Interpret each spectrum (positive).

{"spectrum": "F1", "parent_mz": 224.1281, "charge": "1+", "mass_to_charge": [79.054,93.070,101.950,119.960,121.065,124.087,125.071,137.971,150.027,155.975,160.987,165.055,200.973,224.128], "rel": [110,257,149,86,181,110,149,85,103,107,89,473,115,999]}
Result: The ion is C12H18NO3+. tR 492 s.

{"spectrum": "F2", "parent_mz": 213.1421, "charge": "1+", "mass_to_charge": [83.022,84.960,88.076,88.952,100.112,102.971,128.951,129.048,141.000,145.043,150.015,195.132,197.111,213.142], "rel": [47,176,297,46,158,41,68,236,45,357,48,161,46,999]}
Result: Losses from the precursor: H2O to 195.132. No confident formula. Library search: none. tR 494 s.

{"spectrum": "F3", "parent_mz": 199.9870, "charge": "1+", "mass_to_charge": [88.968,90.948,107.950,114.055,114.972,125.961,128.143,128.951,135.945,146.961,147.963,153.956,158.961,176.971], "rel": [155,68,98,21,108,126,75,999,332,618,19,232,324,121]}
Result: Likely inorganic or metal-containing ion. tR 499 s.

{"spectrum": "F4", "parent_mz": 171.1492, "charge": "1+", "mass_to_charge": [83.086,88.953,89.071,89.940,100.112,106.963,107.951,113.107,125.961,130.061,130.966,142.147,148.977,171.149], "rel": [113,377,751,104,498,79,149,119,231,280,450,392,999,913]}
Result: Ion C9H19N2O+, likely [M+H]+ of C9H18N2O; structure open. tR 500 s.

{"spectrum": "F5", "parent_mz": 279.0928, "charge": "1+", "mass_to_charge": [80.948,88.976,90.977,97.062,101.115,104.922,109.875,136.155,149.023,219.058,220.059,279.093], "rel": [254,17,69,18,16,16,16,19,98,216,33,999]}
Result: Best ion formula, uncertain: C18H16OP+. A better scan would help confirm this. tR 503 s.

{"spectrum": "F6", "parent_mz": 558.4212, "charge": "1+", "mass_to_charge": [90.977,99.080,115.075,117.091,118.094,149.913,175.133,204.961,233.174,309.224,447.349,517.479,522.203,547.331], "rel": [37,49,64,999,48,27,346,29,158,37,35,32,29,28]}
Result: [M+NH4]+ of C27H56O10; best candidate, uncertain: PPG (9), CC(O)COC(C)COC(C)COC(C)COC(C)COC(C)COC(C)COC(C)COC(C)CO. tR 504 s.
Fragment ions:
  99.080: C6H11O+
  115.075: C6H11O2+
  117.091: C6H13O2+
  175.133: C9H19O3+
  233.174: C12H25O4+
Ranked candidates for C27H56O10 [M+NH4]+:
  PPG (9), CC(O)COC(C)COC(C)COC(C)COC(C)COC(C)COC(C)COC(C)COC(C)CO: 0.66
  not listed: 0.34

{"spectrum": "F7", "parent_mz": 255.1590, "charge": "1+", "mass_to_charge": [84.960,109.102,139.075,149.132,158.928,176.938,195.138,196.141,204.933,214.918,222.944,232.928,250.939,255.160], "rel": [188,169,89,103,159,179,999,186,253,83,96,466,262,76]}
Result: The ion is C14H23O4+. A better scan would help confirm this. Much of the strong signal is not assigned to this ion. tR 505 s.

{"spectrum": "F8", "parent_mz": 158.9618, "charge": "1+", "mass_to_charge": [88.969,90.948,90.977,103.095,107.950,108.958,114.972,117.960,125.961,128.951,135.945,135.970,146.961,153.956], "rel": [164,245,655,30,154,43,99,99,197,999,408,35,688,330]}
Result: Likely inorganic or metal-containing ion. tR 505 s.

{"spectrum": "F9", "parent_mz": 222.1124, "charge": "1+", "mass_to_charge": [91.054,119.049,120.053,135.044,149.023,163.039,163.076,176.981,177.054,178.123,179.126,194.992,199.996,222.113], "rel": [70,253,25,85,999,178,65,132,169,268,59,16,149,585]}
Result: Best ion formula, uncertain: C12H16NO3+. tR 510 s.
Fragment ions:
  91.054: C7H7+ (loss of C5H9NO3)
  119.049: C8H7O+ (loss of C4H9NO2)
  135.044: C8H7O2+ (loss of C4H9NO)
  149.023: C8H5O3+ (loss of C4H11N)
  163.039: C9H7O3+ (loss of C3H9N)
  163.076: C10H11O2+ (loss of C2H5NO)
  177.054: C10H9O3+ (loss of C2H7N)
  178.123: C11H16NO+ (loss of CO2)
  222.113: C12H16NO3+ (precursor)

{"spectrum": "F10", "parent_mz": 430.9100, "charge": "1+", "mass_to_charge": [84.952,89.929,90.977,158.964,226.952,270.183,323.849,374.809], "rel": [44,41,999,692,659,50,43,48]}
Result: Likely inorganic or metal-containing ion. tR 513 s.

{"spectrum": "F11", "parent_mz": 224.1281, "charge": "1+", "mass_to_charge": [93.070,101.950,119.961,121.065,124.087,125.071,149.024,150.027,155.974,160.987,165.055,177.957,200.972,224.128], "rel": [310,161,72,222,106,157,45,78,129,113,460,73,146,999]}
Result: The ion is C12H18NO3+. tR 521 s.

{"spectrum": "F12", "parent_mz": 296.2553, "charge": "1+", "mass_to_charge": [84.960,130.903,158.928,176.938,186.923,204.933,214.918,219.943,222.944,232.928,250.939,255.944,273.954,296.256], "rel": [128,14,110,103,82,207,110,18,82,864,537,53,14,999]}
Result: Likely inorganic or metal-containing ion. tR 523 s.

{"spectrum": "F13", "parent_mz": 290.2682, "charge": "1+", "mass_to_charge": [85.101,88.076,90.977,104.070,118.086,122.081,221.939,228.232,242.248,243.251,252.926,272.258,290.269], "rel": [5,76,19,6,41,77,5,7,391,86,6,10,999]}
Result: Ion C16H36NO3+, likely [M+H]+ of C16H35NO3; structure open. Class: Organonitrogen compounds. tR 524 s.
Fragment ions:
  88.076: C4H10NO+
  118.086: C5H12NO2+ (loss of C11H24O)
  122.081: C4H12NO3+ (loss of C12H24)
  242.248: C15H32NO+ (loss of CH4O2)
  290.269: C16H36NO3+ (precursor)
Ranked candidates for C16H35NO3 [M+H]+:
  N,N-bis(2-hydroxyethyl)dodecan-1-amine oxide, CCCCCCCCCCCC[N+]([O-])(CCO)CCO: 0.46
  not listed: 0.54

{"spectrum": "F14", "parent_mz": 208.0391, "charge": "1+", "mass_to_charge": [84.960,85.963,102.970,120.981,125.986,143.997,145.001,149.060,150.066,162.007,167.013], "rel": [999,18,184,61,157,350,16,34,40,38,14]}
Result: Reads as calcium adduct ion (CaC7H10N3O2+). tR 527 s.

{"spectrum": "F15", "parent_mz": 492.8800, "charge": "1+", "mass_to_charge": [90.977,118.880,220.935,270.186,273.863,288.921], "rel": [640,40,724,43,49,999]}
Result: Likely inorganic or metal-containing ion. tR 530 s.

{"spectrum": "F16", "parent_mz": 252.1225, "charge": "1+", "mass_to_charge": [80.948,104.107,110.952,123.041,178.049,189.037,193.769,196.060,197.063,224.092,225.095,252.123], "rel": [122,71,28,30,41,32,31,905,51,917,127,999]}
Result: Likely CCOC(=O)c1cc(C(=O)OCC)c(C)nc1C (C13H17NO4, [M+H]+). Class: Pyridines and derivatives. tR 533 s.
Fragment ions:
  104.107: C5H14NO+ (loss of C8H4O3)
  178.049: C9H8NO3+ (loss of C4H10O)
  196.060: C9H10NO4+ (loss of C4H8)
  224.092: C11H14NO4+ (loss of C2H4)
  252.123: C13H18NO4+ (precursor)
Ranked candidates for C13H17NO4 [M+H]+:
  CCOC(=O)c1cc(C(=O)OCC)c(C)nc1C: 0.72
  diethyl 2-ethylpyridine-3,5-dicarboxylate, CCOC(=O)c1cnc(CC)c(C(=O)OCC)c1: 0.08
  not listed: 0.20

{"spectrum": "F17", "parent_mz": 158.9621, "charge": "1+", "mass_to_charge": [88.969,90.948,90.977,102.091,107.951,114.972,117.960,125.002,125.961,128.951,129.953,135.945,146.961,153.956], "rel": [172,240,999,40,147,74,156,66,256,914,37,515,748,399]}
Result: Likely inorganic or metal-containing ion. tR 534 s.

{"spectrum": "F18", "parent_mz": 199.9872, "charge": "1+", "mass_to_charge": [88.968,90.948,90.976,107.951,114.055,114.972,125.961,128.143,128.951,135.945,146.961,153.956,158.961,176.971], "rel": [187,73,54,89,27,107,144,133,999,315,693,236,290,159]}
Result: Likely inorganic or metal-containing ion. tR 536 s.

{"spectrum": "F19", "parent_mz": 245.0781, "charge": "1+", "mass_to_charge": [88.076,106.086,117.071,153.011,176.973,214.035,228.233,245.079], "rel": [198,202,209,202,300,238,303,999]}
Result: The ion is C12H14NaO4+. A better scan would help confirm this. tR 536 s.

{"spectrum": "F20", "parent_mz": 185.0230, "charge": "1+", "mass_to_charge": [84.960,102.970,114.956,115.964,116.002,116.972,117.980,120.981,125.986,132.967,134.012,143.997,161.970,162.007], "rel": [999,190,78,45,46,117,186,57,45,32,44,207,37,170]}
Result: Likely inorganic or metal-containing ion. tR 540 s.

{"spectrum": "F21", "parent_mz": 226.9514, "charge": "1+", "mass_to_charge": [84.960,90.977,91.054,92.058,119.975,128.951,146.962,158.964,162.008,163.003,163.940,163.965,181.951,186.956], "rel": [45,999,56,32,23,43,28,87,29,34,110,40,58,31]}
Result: Likely inorganic or metal-containing ion. tR 543 s.

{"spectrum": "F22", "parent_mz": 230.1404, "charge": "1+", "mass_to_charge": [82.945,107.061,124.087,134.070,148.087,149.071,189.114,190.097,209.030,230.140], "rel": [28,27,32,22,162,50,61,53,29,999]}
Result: Best ion formula, uncertain: C12H16N5+. tR 543 s.
Fragment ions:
  107.061: C6H7N2+ (loss of C6H9N3)
  124.087: C6H10N3+ (loss of C6H6N2)
  148.087: C8H10N3+ (loss of C4H6N2)
  189.114: C10H13N4+ (loss of C2H3N)
  230.140: C12H16N5+ (precursor)

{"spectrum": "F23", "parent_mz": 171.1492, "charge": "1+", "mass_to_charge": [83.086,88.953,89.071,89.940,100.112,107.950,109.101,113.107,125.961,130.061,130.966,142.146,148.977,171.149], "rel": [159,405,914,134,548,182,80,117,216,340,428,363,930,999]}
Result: Ion C9H19N2O+, likely [M+H]+ of C9H18N2O; structure open. tR 543 s.

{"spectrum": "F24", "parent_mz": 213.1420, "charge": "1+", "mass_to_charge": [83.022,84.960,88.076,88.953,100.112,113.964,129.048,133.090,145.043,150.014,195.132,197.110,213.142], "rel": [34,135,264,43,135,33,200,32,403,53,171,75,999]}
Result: Losses from the precursor: H2O to 195.132. No confident formula. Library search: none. tR 546 s.

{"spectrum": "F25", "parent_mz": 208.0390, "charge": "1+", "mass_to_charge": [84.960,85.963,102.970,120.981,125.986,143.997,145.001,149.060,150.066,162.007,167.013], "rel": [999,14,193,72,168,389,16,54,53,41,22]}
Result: Reads as calcium adduct ion (CaC7H10N3O2+). tR 549 s.

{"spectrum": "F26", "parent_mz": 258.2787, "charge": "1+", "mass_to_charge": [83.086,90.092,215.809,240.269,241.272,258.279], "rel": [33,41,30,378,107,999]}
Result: Tentatively the lipid SPB 16:0;O (C16H35NO, [M+H]+). tR 551 s.
Fragment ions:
  83.086: C6H11+ (loss of C10H25NO)
  90.092: C4H12NO+ (loss of C12H24)
  240.269: C16H34N+ (loss of H2O)
  258.279: C16H36NO+ (precursor)

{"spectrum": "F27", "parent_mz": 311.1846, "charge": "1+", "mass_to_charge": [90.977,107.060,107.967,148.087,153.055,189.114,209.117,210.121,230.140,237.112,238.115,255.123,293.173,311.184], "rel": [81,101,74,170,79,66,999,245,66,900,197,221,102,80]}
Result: Ion C17H27O5+, likely [M+H]+ of C17H26O5; structure open. tR 553 s.
Fragment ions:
  148.087: C10H12O+•
  153.055: C8H9O3+ (loss of C9H18O2)
  209.117: C12H17O3+ (loss of C5H10O2)
  237.112: C13H17O4+ (loss of C4H10O)
  255.123: C13H19O5+ (loss of C4H8)
  293.173: C17H25O4+ (loss of H2O)
  311.184: C17H27O5+ (precursor)

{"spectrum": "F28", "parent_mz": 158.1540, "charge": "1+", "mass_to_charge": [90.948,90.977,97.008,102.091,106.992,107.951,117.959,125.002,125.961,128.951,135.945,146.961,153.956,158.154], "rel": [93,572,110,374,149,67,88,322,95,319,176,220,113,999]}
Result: Ion C9H20NO+, likely [M+H]+ of C9H19NO; structure open. Much of the strong signal is not assigned to this ion. tR 555 s.

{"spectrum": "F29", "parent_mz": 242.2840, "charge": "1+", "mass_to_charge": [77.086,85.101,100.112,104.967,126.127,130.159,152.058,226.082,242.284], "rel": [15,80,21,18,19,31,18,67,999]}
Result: The ion is C16H36N+. tR 558 s.

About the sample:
Instrument: Q Exactive
Run type: blank
Method: positive mode
Study: Marine DOM Hawaii K-Bay Survey
